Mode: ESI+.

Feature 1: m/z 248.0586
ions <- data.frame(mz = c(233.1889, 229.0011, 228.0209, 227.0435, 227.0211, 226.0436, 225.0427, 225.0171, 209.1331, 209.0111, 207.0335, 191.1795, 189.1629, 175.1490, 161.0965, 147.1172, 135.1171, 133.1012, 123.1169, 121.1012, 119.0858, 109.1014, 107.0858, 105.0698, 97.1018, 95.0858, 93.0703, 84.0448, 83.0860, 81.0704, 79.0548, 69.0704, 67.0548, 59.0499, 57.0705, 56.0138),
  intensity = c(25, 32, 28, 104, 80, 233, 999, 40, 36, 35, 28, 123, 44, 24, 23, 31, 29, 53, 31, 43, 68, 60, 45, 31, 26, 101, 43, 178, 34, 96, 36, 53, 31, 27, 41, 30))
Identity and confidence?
Likely siloxane background ion. Retention 15.9 min.

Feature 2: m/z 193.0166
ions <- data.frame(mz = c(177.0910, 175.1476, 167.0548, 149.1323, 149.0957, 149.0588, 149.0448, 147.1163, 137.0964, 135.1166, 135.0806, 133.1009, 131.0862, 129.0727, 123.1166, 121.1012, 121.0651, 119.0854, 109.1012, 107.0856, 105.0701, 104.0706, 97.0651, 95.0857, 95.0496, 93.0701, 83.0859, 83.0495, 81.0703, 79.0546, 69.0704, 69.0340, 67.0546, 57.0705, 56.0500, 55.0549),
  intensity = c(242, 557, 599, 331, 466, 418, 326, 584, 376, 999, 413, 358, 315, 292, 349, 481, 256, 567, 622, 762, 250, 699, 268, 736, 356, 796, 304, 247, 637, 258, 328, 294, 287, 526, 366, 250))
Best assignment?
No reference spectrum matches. No confident formula. Low-mass fragments fit 97.0651 C6H9O+, 95.0496 C6H7O+, 83.0495 C5H7O+, 69.0704 C5H9+, 69.0340 C4H5O+, 67.0546 C5H7+. Retention 15.9 min.

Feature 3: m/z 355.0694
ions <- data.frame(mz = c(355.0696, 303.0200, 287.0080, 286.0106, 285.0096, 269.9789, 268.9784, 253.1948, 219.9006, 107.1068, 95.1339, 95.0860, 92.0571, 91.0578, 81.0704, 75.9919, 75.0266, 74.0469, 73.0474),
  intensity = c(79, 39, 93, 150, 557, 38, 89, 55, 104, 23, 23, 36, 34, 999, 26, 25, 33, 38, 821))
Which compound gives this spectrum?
Likely siloxane background ion. Retention 15.8 min.

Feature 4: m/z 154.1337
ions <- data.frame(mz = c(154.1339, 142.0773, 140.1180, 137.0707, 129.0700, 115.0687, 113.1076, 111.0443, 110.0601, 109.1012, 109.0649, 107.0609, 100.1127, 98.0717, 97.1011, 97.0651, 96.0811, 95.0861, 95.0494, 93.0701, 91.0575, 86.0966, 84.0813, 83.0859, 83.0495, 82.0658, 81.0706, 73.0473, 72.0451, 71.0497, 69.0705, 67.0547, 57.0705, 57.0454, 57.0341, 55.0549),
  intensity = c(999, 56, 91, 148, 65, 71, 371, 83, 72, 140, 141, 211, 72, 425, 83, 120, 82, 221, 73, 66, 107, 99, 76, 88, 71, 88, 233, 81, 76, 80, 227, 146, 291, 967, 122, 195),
  ion = c("C8H16N3+ precursor", NA, "C7H14N3+", NA, NA, NA, "C6H13N2+", NA, NA, NA, NA, NA, "C6H14N+", "C4H8N3+", "C7H13+", NA, "C6H10N+", "C7H11+", NA, "C7H9+", NA, "C5H12N+", "C5H10N+", "C6H11+", NA, "C5H8N+", "C6H9+", NA, NA, NA, "C5H9+", "C5H7+", "C4H9+", "C2H5N2+", NA, "C4H7+"))
What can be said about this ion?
Tentative composition C8H16N3+. Retention 15.9 min.

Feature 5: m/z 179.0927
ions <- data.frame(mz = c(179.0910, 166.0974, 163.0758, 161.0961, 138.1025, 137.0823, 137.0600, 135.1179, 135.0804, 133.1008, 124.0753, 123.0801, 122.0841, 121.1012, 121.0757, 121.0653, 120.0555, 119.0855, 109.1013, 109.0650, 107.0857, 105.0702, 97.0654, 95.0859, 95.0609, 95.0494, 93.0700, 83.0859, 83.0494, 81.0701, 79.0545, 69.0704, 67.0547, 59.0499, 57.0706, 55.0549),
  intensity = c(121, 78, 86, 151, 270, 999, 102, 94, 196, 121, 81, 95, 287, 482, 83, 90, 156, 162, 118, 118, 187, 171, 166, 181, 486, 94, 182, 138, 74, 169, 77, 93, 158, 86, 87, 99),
  ion = c("C8H11N4O+ precursor", NA, NA, NA, NA, "C6H9N4+", NA, NA, "C7H9N3+•", NA, "C7H10NO+", NA, "C7H10N2+•", NA, "C7H9N2+", NA, "C6H6N3+", NA, NA, NA, NA, NA, "C6H9O+", NA, "C5H7N2+", "C6H7O+", NA, "C6H11+", "C5H7O+", "C6H9+", "C6H7+", "C5H9+", "C5H7+", "C3H7O+", "C4H9+", "C4H7+"))
Identity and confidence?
Likely formula C8H10N4O ([M+H]+, ion C8H11N4O+). This scan alone may not settle the call. Retention 15.9 min.

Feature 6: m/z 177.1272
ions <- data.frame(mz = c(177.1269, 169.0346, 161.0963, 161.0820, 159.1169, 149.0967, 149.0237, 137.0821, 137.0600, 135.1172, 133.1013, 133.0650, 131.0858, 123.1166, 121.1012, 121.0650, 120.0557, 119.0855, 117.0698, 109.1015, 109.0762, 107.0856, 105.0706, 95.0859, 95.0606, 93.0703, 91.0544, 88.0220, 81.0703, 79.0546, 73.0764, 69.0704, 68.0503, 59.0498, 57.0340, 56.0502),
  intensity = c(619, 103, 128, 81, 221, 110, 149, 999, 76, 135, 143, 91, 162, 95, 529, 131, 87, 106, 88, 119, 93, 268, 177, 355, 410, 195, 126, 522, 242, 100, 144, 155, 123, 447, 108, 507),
  ion = c("C12H17O+ precursor", NA, "C11H13O+", NA, "C12H15+", "C10H13O+", NA, NA, NA, "C10H15+", NA, "C9H9O+", "C10H11+", "C9H15+", NA, "C8H9O+", NA, "C9H11+", "C9H9+", "C8H13+", NA, "C8H11+", "C8H9+", "C7H11+", NA, "C7H9+", "C7H7+", NA, "C6H9+", "C6H7+", NA, "C5H9+", NA, "C3H7O+", "C3H5O+", NA))
What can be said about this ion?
The ion is C12H17O+. Retention 15.9 min.

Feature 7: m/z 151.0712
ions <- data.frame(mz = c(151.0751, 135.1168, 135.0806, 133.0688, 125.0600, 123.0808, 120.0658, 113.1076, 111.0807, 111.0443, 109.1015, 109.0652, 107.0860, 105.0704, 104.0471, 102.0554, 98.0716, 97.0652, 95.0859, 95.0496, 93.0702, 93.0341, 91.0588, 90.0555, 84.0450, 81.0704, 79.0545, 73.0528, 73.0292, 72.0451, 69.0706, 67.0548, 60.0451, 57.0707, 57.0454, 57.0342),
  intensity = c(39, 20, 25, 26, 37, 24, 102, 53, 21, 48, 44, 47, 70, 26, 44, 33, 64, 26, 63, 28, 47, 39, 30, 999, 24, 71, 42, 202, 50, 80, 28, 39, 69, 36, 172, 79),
  ion = c(NA, NA, NA, NA, NA, NA, NA, NA, NA, NA, NA, NA, NA, NA, NA, NA, NA, NA, NA, NA, NA, NA, NA, "C3H8NO2+", NA, NA, NA, NA, "C3H5O2+", "C3H6NO+", NA, NA, "C2H6NO+", NA, "C2H5N2+", "C3H5O+"))
What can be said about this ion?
Tentative composition C4H11N2O4+. Retention 15.8 min.

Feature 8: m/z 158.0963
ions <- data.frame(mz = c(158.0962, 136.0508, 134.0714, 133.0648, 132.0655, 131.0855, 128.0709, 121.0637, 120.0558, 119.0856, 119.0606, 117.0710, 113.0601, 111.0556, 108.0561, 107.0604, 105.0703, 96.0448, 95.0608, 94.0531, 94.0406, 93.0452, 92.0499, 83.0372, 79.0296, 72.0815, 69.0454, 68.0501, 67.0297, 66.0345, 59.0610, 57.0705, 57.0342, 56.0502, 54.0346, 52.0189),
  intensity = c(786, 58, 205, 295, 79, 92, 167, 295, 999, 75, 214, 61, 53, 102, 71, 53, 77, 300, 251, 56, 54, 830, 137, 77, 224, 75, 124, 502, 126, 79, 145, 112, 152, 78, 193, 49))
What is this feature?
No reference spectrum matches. No confident formula. Low-mass fragments fit 131.0855 C10H11+, 105.0703 C8H9+, 92.0499 C6H6N+, 68.0501 C4H6N+. Retention 15.9 min.

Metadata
Source given for the study: environmental samples
Instrument: Q Exactive HF
Preparation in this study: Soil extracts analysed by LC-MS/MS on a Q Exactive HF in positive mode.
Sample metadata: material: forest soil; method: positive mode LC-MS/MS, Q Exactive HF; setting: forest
Title: Tuebingen Forest Soil Meta-Metabolome
Keywords: Soil, Meta-Metabolome
Repository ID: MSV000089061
